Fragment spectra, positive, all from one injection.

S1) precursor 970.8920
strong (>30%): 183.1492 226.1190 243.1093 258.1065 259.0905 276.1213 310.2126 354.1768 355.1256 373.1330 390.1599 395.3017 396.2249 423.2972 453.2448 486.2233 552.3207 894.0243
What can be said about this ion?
Unknown. RT 4.3 min.

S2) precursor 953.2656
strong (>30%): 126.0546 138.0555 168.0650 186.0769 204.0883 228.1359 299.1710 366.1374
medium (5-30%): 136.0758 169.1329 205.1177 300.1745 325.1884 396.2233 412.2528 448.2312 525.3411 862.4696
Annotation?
Fragments with one fitting formula: 138.0555 C7H8NO2+, 136.0758 C8H10NO+. Commonly read as 136.0758 (tyrosine immonium), though other structures fit. RT 4.4 min.

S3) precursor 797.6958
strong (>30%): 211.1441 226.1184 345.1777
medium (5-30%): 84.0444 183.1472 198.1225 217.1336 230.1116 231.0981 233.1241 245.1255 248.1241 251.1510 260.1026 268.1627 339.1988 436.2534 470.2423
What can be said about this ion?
Fragments with one fitting formula: 84.0444 C4H6NO+. RT 4.8 min.

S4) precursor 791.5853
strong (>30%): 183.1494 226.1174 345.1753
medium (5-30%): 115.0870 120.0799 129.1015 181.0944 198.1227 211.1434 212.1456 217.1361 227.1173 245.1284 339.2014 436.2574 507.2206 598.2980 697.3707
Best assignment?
Fragments with one fitting formula: 115.0870 C5H11N2O+. RT 4.9 min.

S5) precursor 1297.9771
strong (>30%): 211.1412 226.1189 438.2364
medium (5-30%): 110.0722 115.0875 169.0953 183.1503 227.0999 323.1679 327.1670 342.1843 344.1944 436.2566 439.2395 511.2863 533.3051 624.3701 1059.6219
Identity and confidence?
Fragments with one fitting formula: 115.0875 C5H11N2O+. RT 5.1 min.

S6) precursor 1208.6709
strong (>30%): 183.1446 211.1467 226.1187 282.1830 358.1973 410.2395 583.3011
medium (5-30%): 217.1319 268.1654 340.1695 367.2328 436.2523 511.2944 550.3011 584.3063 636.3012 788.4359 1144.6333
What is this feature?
Unassigned. RT 5.4 min.

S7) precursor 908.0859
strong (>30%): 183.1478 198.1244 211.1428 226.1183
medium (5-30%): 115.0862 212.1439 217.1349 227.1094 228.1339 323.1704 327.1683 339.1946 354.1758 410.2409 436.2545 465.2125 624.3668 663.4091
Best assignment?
Fragments with one fitting formula: 115.0862 C5H11N2O+. RT 5.4 min.

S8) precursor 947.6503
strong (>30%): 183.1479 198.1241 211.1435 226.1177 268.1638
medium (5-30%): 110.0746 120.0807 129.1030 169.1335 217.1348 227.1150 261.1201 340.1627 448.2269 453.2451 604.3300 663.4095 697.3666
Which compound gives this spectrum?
Fragments with one fitting formula: 129.1030 C6H13N2O+, 120.0807 C8H10N+. Commonly read as 120.0807 (phenylalanine immonium), though other structures fit. RT 5.6 min.

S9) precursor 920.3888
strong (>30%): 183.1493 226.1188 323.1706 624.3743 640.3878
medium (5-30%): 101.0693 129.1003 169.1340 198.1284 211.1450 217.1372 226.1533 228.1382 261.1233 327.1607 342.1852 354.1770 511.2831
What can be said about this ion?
Fragments with one fitting formula: 169.1340 C9H17N2O+. RT 5.8 min.

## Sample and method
Source: Homo sapiens
MS platform: maXis
Clinical group: healthy
Material: breast milk
Method: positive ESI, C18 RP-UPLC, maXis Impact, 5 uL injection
Extract: methanol-water (4:1)
